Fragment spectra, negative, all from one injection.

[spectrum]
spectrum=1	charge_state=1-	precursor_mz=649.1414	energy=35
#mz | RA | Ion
269.046 | 100 | C15H9O5-
Result: Tentative composition C29H29O17-. (p = 0.62). Observed at 45.5 min.
Possible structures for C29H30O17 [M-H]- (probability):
Malonylapiin, O=C(O)CC(=O)OCC1OC(Oc2cc(O)c3c(=O)cc(-c4ccc(O)cc4)oc3c2)C(OC2OCC(O)(CO)C2O)C(O)C1O (0.26)
Apigenin 7-O-(6''-malonyl-apiosyl-glucoside), O=C(O)CC(=O)OCC1OC(OCC2OC(Oc3cc(O)c4c(=O)cc(-c5ccc(O)cc5)oc4c3)C(O)C(O)C2O)C(O)C1O (0.07)
O=C(O)CC(=O)OCC1(O)COC(OC2C(Oc3cc(O)c4c(=O)cc(-c5ccc(O)cc5)oc4c3)OC(CO)C(O)C2O)C1O (0.03)
none of these (0.64)

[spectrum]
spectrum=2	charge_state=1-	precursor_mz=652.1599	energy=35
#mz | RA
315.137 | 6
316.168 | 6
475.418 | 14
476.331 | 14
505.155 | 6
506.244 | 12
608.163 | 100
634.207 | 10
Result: Tentative formulas, best first: C20H35N3O19P- (score 0.44, explains 38%). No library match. Observed at 48.1 min.

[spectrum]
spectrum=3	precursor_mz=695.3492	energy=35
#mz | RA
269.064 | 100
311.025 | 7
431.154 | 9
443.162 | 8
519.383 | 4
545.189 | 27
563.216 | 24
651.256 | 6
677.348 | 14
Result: Tentative formulas, best first: C40H50F3N2O3S- (score 0.18, explains 67%). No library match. The spectrum may be mixed. Observed at 44.0 min.

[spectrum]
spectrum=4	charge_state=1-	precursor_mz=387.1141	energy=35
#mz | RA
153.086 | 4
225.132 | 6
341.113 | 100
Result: Tentative composition C13H23O13-. Observed at 22.1 min.

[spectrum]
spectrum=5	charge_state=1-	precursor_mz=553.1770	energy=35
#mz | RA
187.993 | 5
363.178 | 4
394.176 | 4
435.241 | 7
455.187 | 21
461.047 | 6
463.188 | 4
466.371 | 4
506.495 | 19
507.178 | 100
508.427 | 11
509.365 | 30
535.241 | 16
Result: Tentative composition C22H33O16-. Observed at 29.3 min.

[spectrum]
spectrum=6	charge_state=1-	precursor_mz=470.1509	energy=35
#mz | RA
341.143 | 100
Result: No formula scored well. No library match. Observed at 22.3 min.

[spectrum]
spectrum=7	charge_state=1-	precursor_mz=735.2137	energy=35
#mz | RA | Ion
269.086 | 16 | 
545.219 | 27 | C32H33O8-
563.176 | 100 | C27H31O13-
717.183 | 13 | 
Result: Tentative composition C34H39O18-. (p = 0.56). Observed at 48.0 min.

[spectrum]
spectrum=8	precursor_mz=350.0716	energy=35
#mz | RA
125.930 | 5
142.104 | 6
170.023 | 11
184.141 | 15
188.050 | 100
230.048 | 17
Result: No formula scored well. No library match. The spectrum may be mixed. Observed at 27.9 min.

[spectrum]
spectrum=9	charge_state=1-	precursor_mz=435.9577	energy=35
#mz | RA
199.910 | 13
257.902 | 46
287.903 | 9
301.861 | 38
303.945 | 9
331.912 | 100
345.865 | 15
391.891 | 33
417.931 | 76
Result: Likely inorganic or metal-containing ion. (p = 0.65). Observed at 15.8 min.

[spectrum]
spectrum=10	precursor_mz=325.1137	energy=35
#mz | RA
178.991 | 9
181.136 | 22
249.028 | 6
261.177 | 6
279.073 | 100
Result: Losses from the precursor: C2H6O to 279.073. Tentative formulas, best first: C13H17N4O6- (score 0.10, explains 37%). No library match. Observed at 24.0 min.

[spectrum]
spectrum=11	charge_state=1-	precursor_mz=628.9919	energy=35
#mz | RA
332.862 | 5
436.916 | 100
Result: Likely inorganic or metal-containing ion. (p = 0.65). Observed at 15.8 min.

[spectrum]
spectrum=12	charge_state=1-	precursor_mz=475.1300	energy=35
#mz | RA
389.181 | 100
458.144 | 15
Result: Tentative formulas, best first: C20H29O9P2- (score 0.33, explains 35%). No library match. Observed at 14.4 min.

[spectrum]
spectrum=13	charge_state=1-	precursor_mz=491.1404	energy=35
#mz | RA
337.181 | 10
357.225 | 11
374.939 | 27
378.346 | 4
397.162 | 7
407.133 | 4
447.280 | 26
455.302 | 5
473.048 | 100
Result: Tentative composition C20H27O14-. Some main peaks are unassigned, so the spectrum may be mixed. Observed at 26.3 min.

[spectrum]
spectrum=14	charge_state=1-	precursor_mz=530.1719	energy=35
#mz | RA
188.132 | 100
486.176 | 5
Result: Tentative formulas, best first: C32H24N3O5- (score 0.45, explains 57%). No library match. Observed at 14.4 min.

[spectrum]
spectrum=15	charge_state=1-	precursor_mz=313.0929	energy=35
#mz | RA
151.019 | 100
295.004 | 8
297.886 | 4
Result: Tentative formulas, best first: C14H17O8- (score 0.76, explains 36%). Top candidate: [M-H]- of C14H18O8. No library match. Observed at 32.1 min.

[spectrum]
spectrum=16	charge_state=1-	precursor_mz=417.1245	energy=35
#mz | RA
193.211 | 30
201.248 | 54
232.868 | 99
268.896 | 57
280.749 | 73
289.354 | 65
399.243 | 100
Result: Tentative composition C14H25O14-. Some main peaks are unassigned, so the spectrum may be mixed. Observed at 12.1 min.

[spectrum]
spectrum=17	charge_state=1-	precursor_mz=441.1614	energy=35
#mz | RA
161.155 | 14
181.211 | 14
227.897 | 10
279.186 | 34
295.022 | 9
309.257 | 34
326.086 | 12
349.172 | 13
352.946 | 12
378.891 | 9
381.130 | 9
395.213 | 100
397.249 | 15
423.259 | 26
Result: Tentative composition C17H29O13-. Some main peaks are unassigned, so the spectrum may be mixed. Observed at 28.7 min.

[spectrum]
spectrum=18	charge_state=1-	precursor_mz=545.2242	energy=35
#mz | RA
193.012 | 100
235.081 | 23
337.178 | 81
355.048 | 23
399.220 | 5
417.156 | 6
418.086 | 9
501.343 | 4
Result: Tentative formulas, best first: C28H38N2O5PS- (score 0.29, explains 77%). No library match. Observed at 42.4 min.

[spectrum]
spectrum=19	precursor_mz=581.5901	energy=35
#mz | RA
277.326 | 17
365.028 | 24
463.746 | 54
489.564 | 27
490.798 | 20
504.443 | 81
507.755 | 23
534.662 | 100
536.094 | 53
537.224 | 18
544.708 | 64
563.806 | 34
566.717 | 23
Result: Likely inorganic or metal-containing ion. (p = 0.65). Observed at 5.3 min.

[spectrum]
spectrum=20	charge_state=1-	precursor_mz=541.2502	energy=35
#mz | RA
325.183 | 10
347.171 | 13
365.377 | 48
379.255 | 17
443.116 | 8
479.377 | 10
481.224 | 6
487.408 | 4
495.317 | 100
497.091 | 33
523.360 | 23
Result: Tentative composition C23H41O14-. Some main peaks are unassigned, so the spectrum may be mixed. Observed at 34.4 min.

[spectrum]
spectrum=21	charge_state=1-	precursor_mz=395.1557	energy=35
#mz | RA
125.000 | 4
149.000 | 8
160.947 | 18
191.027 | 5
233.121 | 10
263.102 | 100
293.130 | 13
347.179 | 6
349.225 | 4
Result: Tentative composition C16H27O11-. Another ion of the same compound would help confirm this. Some main peaks are unassigned, so the spectrum may be mixed. Observed at 29.6 min.

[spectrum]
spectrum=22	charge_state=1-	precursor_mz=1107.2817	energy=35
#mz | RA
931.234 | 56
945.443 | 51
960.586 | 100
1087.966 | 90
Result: Tentative composition C49H55O29-. Some main peaks are unassigned, so the spectrum may be mixed. Observed at 49.3 min.

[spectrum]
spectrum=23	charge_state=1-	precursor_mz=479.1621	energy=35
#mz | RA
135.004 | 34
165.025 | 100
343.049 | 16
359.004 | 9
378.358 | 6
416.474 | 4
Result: Tentative formulas, best first: C24H26F3N2O3S- (score 0.57, explains 54%); C27H25F2N2O2S- (score 0.40, explains 54%). Top candidate: [M-H]- of C24H27F3N2O3S. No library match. Observed at 12.9 min.

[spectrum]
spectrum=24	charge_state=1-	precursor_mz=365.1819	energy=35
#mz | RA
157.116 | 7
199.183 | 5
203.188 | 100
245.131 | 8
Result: Tentative formulas, best first: C17H25N4O5- (score 0.15, explains 62%). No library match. Observed at 41.3 min.

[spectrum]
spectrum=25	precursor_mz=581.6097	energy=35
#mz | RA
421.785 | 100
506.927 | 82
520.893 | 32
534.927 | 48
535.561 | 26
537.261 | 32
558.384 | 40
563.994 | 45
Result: Likely inorganic or metal-containing ion. (p = 0.65) The spectrum may be mixed. Observed at 7.3 min.

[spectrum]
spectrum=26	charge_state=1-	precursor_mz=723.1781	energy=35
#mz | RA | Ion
315.091 | 34 | 
357.156 | 6 | C17H25O8-
519.121 | 100 | C17H27O18-
561.120 | 6 | 
Result: Tentative composition C32H35O19-. (p = 0.61). Observed at 41.3 min.

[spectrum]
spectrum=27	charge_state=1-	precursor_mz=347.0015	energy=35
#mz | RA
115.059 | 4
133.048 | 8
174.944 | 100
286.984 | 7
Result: Likely inorganic or metal-containing ion. A better scan would help confirm this. (p = 0.78). Observed at 19.2 min.

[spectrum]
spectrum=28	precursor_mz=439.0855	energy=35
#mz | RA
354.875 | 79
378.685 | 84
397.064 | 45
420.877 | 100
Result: Likely inorganic or metal-containing ion. (p = 0.65). Observed at 12.1 min.

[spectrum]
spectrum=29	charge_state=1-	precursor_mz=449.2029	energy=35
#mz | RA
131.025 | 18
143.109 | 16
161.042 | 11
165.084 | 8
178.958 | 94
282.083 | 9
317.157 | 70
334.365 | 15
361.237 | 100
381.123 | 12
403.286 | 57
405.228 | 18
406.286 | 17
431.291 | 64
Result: Tentative composition C20H33O11-. A better scan would help confirm this. Some main peaks are unassigned, so the spectrum may be mixed. Observed at 30.0 min.

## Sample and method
Listed for the study as a whole: Petroselinum crispum, blank sample
Acquired on: LTQ-FT (Thermo Fisher Scientific)
Sample metadata: tissue: shoot; cultivar: Paramount; organism: Petroselinum crispum; treatment: greenhouse grown, 34S labeled
Project: LC-MS analysis of parsley
Repository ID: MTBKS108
